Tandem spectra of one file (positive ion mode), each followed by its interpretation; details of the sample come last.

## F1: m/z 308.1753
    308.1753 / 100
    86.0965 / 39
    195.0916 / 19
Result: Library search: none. No confident formula. Low-mass fragments fit 86.0965 C5H12N+. Possible markers: 86.0965 (leucine or isoleucine immonium). It comes off at 6.9 min.

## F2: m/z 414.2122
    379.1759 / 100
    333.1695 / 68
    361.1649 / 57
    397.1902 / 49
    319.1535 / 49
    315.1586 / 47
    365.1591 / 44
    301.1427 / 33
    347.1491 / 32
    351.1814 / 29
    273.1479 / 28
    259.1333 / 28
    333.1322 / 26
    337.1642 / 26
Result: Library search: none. No confident formula. It comes off at 6.6 min.

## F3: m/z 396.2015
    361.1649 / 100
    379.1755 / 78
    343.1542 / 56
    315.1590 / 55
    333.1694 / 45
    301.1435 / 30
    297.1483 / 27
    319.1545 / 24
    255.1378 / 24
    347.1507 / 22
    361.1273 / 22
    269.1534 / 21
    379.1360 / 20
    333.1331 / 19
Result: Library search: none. No confident formula. It comes off at 6.5 min.

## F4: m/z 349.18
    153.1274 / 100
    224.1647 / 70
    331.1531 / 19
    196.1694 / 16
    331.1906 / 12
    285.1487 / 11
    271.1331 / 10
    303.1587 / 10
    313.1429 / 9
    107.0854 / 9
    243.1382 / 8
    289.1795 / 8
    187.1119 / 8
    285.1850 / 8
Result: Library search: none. No confident formula. Low-mass fragments fit 153.1274 C10H17O+, 107.0854 C8H11+. It comes off at 7.1 min.

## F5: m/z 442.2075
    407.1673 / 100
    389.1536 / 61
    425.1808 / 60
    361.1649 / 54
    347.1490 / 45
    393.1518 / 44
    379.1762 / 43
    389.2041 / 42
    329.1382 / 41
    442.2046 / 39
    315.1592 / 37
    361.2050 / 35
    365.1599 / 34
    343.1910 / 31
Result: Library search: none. No confident formula. It comes off at 6.5 min.

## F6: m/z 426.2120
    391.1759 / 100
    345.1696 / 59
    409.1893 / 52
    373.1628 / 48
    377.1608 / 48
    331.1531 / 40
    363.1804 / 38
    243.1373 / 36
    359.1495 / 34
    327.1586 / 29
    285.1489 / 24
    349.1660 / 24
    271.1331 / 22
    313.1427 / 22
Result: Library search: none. No confident formula. It comes off at 6.8 min.

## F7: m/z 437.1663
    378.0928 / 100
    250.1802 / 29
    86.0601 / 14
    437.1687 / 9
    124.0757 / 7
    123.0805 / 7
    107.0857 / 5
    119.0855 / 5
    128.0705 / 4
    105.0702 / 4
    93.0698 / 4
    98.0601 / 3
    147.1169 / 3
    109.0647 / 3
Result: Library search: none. No confident formula. Low-mass fragments fit 124.0757 C7H10NO+, 123.0805 C8H11O+, 86.0601 C4H8NO+. It comes off at 7.1 min.

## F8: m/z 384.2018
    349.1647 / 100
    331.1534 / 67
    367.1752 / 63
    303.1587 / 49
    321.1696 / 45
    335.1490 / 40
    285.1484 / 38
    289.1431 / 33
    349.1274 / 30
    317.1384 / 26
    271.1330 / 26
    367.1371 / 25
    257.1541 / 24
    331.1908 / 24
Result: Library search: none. No confident formula. It comes off at 6.6 min.

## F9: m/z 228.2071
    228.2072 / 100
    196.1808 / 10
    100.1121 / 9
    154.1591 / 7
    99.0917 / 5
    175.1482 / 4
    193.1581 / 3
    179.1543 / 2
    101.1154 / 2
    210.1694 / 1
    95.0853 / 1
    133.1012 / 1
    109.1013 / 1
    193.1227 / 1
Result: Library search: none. No confident formula. Low-mass fragments fit 154.1591 C10H20N+, 109.1013 C8H13+, 100.1121 C6H14N+, 99.0917 C5H11N2+, 95.0853 C7H11+. It comes off at 6.5 min.

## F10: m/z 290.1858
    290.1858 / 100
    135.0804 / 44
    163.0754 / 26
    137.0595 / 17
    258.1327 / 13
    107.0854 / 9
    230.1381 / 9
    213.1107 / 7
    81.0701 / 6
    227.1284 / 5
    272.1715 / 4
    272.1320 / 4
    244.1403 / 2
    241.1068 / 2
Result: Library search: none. No confident formula. Low-mass fragments fit 135.0804 C9H11O+, 107.0854 C8H11+, 81.0701 C6H9+. It comes off at 6.8 min.

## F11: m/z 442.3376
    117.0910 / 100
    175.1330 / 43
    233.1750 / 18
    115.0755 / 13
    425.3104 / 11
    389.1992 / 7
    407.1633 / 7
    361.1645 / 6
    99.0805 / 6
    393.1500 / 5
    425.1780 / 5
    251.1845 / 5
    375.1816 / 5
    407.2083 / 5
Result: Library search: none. No confident formula. Low-mass fragments fit 117.0910 C6H13O2+, 115.0755 C6H11O2+, 99.0805 C6H11O+. It comes off at 7.1 min.

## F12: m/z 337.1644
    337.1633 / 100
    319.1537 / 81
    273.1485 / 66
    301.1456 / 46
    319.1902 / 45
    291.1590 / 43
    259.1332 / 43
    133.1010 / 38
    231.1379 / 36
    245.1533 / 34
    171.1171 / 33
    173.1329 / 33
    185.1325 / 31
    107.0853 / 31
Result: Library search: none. No confident formula. Low-mass fragments fit 173.1329 C13H17+, 171.1171 C13H15+, 133.1010 C10H13+, 107.0853 C8H11+. It comes off at 6.9 min.

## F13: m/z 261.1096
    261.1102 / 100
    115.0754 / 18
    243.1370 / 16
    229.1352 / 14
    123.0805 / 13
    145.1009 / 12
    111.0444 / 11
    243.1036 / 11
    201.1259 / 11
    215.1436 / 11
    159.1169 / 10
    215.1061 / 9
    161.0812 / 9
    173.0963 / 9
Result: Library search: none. No confident formula. Low-mass fragments fit 159.1169 C12H15+, 145.1009 C11H13+, 123.0805 C8H11O+, 115.0754 C6H11O2+, 111.0444 C6H7O2+. It comes off at 7.2 min.

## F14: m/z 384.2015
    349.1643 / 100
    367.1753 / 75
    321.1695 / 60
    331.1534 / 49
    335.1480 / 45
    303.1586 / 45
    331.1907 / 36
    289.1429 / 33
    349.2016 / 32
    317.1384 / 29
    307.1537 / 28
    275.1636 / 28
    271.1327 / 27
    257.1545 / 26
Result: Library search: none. No confident formula. It comes off at 6.8 min.

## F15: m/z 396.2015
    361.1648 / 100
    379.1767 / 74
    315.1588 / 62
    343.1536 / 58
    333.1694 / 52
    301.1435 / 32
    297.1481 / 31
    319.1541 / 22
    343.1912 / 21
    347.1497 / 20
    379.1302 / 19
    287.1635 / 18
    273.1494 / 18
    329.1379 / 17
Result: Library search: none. No confident formula. It comes off at 6.6 min.

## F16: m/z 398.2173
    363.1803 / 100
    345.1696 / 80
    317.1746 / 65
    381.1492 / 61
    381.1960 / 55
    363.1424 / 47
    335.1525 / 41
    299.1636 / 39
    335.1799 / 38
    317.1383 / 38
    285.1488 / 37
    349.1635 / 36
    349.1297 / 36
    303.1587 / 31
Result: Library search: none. No confident formula. It comes off at 6.8 min.

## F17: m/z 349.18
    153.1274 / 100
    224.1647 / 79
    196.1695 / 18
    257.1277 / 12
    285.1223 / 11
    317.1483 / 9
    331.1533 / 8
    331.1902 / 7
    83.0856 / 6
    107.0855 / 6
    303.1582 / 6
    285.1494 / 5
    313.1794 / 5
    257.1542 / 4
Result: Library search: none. No confident formula. Low-mass fragments fit 153.1274 C10H17O+, 107.0855 C8H11+, 83.0856 C6H11+. It comes off at 7.1 min.

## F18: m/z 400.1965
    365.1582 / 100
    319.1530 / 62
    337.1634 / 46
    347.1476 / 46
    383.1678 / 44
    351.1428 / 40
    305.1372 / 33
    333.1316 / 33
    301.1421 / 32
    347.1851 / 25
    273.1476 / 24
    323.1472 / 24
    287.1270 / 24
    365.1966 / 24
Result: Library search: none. No confident formula. It comes off at 6.5 min.

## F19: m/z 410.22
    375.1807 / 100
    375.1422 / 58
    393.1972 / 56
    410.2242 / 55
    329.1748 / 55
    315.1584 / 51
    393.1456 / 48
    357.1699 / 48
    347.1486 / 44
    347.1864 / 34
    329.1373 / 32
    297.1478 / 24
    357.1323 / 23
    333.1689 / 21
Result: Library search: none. No confident formula. It comes off at 6.5 min.

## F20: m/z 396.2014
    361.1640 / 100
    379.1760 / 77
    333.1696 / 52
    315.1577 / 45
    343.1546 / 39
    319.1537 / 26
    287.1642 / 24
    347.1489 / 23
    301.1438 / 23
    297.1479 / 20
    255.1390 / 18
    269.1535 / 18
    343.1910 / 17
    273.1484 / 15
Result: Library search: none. No confident formula. It comes off at 6.9 min.

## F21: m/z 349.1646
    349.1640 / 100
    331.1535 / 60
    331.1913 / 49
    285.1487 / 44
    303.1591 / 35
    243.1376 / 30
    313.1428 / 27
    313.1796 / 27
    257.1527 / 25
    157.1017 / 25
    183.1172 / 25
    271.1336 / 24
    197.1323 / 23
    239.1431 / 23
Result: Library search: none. No confident formula. Low-mass fragments fit 157.1017 C12H13+. It comes off at 6.6 min.

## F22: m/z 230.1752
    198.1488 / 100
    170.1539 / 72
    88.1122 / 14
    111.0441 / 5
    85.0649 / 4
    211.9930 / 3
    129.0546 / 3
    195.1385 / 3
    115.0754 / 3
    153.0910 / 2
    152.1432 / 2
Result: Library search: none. No confident formula. Low-mass fragments fit 170.1539 C10H20NO+, 88.1122 C5H14N+. It comes off at 7.1 min.

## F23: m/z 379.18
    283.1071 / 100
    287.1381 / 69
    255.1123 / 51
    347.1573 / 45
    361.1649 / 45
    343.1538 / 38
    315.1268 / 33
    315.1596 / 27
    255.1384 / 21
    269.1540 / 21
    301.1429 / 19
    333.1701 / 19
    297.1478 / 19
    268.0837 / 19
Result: Likely metal adduct ion. It comes off at 6.5 min.

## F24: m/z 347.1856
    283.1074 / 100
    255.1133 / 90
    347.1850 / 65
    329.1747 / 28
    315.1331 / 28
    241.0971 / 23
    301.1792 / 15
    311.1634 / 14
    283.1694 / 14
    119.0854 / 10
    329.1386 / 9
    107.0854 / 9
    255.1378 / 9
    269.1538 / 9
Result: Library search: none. No confident formula. Low-mass fragments fit 119.0854 C9H11+, 107.0854 C8H11+. It comes off at 7.2 min.

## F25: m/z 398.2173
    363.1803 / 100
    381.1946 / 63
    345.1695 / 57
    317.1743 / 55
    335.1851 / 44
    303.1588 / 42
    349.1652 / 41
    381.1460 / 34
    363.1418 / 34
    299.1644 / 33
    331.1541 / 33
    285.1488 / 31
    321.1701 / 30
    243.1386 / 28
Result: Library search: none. No confident formula. It comes off at 7.3 min.

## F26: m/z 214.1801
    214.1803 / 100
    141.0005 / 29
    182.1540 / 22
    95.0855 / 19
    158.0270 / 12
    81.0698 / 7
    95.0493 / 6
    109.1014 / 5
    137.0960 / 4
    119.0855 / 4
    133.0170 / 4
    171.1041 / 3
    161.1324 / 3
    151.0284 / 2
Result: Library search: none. No confident formula. Low-mass fragments fit 109.1014 C8H13+, 95.0855 C7H11+, 81.0698 C6H9+. It comes off at 7.4 min.

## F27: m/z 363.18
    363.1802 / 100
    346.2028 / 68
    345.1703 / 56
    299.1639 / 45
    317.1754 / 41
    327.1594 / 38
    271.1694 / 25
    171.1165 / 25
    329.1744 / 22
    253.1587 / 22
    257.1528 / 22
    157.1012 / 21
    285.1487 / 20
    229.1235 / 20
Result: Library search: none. No confident formula. Low-mass fragments fit 171.1165 C13H15+, 157.1012 C12H13+. It comes off at 6.5 min.

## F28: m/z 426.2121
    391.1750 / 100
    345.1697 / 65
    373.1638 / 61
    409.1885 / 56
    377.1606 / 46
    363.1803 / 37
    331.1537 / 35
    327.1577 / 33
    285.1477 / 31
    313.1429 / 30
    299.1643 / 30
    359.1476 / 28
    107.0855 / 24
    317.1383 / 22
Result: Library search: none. No confident formula. Low-mass fragments fit 107.0855 C8H11+. It comes off at 6.9 min.

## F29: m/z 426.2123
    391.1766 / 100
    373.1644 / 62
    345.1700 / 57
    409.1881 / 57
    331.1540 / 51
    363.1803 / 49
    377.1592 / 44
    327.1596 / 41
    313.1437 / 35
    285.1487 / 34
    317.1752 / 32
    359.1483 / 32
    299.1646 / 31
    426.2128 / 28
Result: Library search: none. No confident formula. It comes off at 6.7 min.

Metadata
Source given for the study: environmental samples
Acquired on: Q Exactive
Study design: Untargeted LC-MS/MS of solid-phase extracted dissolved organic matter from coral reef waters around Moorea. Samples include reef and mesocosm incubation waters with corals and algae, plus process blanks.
Extract: solid-phase extraction (PPL)
Setting: coral reef, Moorea
Material: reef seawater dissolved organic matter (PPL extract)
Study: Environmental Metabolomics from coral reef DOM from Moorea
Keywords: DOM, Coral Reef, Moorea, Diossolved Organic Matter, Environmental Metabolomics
